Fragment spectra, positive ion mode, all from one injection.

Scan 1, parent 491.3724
171.1146   145 C13H15+; 173.1309   223 C13H17+; 175.1440   139; 205.1572   204 C14H21O+; 213.1626   242 C16H21+; 217.1570   215 C15H21O+; 379.2975   138 C27H39O+; 397.3124   534; 419.3302   165 C30H43O+ (H8O4 lost); 437.3392   365 C30H45O2+ (3 H2O lost); 438.3419   136; 455.3562   505; 473.3595   999 C30H49O4+ (H2O lost); 474.3678   280
Result: Ion C30H51O5+, likely [M+H]+ of C30H50O5; structure open. (p = 0.86). RT = 5.7 min

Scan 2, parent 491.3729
121.1019   84; 133.0994   148 C10H13+; 205.1579   85 C14H21O+; 231.1691   87; 379.3021   94; 397.3042   220 C27H41O2+ (C3H10O3 lost); 398.3094   112; 419.3276   112 C30H43O+ (H8O4 lost); 437.3417   211 C30H45O2+ (3 H2O lost); 455.3496   605 C30H47O3+ (2 H2O lost); 456.3578   150; 473.3619   999 C30H49O4+ (H2O lost); 474.3667   286; 475.3661   95
Result: Ion C30H51O5+, likely [M+H]+ of C30H50O5; structure open. (p = 0.87). RT = 5.7 min

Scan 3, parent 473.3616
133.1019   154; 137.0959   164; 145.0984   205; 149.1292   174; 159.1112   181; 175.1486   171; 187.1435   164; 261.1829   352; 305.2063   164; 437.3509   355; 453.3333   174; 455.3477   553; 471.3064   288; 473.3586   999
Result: Composition C30H49O4+; not identified further. RT = 5.7 min

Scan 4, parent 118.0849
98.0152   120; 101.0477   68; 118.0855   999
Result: Tentative composition C5H12NO2+. A better scan would help confirm this. RT = 5.7 min

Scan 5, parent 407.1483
107.0478   575 C7H7O+; 139.0393   151; 163.0369   212 C9H7O3+; 181.0463   419 C9H9O4+; 182.0542   124; 193.0467   90 C10H9O4+; 195.0596   119; 232.0572   105; 287.0870   721 C16H15O5+; 288.0963   285; 301.1063   227 C17H17O5+; 337.6553   90; 396.1866   192; 407.1484   999 C24H23O6+ precursor
Result: Tentative composition C24H23O6+. (p = 0.75). RT = 5.7 min.
Chance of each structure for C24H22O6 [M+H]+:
- COc1ccc(C2CC(c3ccc(O)cc3)Oc3cc(O)ccc32)c(O)c1C(C)=O: 0.19
- COc1cc(O)c(C(C)=O)cc1C1CC(c2ccc(O)cc2)Oc2cc(O)ccc21: 0.14
- COc1cc(O)c(C(C)=O)cc1C1c2ccc(O)cc2OCC1c1ccc(O)cc1: 0.09
- other: 0.58

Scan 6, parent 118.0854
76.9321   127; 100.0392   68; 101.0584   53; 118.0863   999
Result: Tentative composition C5H12NO2+. RT = 5.7 min

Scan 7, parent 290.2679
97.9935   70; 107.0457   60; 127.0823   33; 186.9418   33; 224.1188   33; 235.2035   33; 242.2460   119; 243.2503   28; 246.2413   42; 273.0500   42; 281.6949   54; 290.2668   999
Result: Tentative composition C16H36NO3+. RT = 5.8 min

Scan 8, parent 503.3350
121.0989   114 C9H13+; 173.1301   143 C13H17+; 189.1621   115 C14H21+; 221.1512   166 C14H21O2+; 233.1538   125 C15H21O2+; 247.1657   208 C16H23O2+; 421.3118   177; 439.3212   493; 449.3029   379 C30H41O3+ (3 H2O lost); 457.3289   143 C29H45O4+ (CH2O2 lost); 467.3118   839 C30H43O4+ (2 H2O lost); 468.3203   235; 485.3242   999 C30H45O5+ (H2O lost); 486.3275   219
Result: Ion C30H47O6+, likely [M+H]+ of C30H46O6; structure open. (p = 0.88). RT = 5.8 min

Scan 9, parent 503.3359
119.0844   127 C9H11+; 145.1022   149; 161.1314   119 C12H17+; 175.1450   134 C13H19+; 187.1453   169 C14H19+; 233.1512   119 C15H21O2+; 325.2197   130; 339.2310   180 C23H31O2+; 421.3067   251 C29H41O2+ (CH6O4 lost); 439.3264   147; 449.3028   323 C30H41O3+ (3 H2O lost); 467.3146   999 C30H43O4+ (2 H2O lost); 485.3266   804; 486.3264   323
Result: Ion C30H47O6+, likely [M+H]+ of C30H46O6; structure open. (p = 0.85). RT = 5.8 min

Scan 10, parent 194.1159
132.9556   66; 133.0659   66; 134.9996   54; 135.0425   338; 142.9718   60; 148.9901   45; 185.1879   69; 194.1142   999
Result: Composition C11H16NO2+; not identified further. A better scan would help confirm this. RT = 5.8 min

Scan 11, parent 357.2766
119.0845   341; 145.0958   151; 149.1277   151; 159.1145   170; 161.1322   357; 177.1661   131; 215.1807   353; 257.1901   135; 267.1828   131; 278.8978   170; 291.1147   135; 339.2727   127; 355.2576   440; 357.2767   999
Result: Composition C24H37O2+; not identified further. A better scan would help confirm this. RT = 5.8 min

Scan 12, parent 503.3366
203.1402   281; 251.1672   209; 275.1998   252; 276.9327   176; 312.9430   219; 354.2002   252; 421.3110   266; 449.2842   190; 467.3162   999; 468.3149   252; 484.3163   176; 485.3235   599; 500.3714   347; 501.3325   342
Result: Tentative composition C30H47O6+. Much of the strong signal is not assigned to this ion. RT = 5.8 min

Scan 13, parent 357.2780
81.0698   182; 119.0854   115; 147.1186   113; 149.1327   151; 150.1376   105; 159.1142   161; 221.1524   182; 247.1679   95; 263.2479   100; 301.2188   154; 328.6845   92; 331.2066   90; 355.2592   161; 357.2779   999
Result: Tentative composition C24H37O2+. RT = 5.9 min

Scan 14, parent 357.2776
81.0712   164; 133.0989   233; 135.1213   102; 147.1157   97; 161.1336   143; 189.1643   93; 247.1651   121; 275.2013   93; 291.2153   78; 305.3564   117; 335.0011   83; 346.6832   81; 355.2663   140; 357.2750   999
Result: Tentative composition C24H37O2+. RT = 5.9 min

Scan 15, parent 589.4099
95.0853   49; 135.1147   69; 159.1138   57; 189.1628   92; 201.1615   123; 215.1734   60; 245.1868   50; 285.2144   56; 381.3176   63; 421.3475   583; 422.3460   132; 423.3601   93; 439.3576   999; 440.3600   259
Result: Ion C35H57O7+, likely [M+H]+ of C35H56O7; structure open. RT = 6.0 min

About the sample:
Sample origin: Mus musculus
Mass spectrometer: maXis
Preparation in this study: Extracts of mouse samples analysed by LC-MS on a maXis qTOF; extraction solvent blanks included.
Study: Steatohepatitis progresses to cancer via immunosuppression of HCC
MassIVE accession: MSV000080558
